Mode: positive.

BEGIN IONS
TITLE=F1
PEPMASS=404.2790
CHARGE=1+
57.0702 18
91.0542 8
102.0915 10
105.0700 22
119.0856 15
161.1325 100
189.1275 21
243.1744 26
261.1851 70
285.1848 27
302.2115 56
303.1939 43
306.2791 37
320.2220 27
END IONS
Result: Best ion formula, uncertain: C24H38NO4+. Another ion of the same compound would help confirm this. (p = 0.64). Retention 7.2 min.
Peak assignments: 57.0702 C4H9+; 91.0542 C7H7+; 102.0915 C5H12NO+; 105.0700 C8H9+; 119.0856 C9H11+; 161.1325 C12H17+; 189.1275 C13H17O+; 243.1744 C17H23O+; 261.1851 C17H25O2+; 285.1848 C19H25O2+; 302.2115 C19H28NO2+; 306.2791 C20H36NO+ (loss of C4H2O3); 320.2220 C19H30NO3+ (loss of C5H8O)

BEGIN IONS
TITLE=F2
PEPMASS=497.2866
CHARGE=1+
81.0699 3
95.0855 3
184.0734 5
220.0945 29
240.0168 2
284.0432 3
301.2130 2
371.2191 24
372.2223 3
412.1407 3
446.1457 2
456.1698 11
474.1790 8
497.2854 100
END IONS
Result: Best ion formula, uncertain: C28H42NaO6+. (p = 0.51). Retention 7.2 min.
Peak assignments: 81.0699 C6H9+; 95.0855 C7H11+; 184.0734 C9H12O4+•; 301.2130 C18H30NaO2+; 371.2191 C21H32NaO4+; 497.2854 precursor

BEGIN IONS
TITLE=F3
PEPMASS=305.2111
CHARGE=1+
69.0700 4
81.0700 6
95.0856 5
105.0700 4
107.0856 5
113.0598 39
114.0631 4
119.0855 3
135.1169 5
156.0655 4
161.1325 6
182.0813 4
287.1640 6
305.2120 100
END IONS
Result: Likely formula C19H28O3 ([M+H]+, ion C19H29O3+). (p = 0.76). Retention 7.3 min.
Peak assignments: 69.0700 C5H9+; 81.0700 C6H9+; 95.0856 C7H11+; 105.0700 C8H9+; 107.0856 C8H11+; 113.0598 C6H9O2+; 119.0855 C9H11+; 135.1169 C10H15+; 161.1325 C12H17+; 305.2120 precursor
Candidates for C19H28O3 [M+H]+, with the chance of each: 0.15 4 hydroxytestosterone, CC12CCC(=O)C(O)=C1CCC1C2CCC2(C)C(O)CCC12; 0.85 other

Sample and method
Acquired on: Q Exactive
Preparation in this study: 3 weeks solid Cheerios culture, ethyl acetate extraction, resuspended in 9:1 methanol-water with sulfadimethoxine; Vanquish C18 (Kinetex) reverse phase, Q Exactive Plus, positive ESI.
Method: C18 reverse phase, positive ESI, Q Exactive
Run type: pooled QC
Dataset: Chemical and Genetic Fungal Diversity
Repository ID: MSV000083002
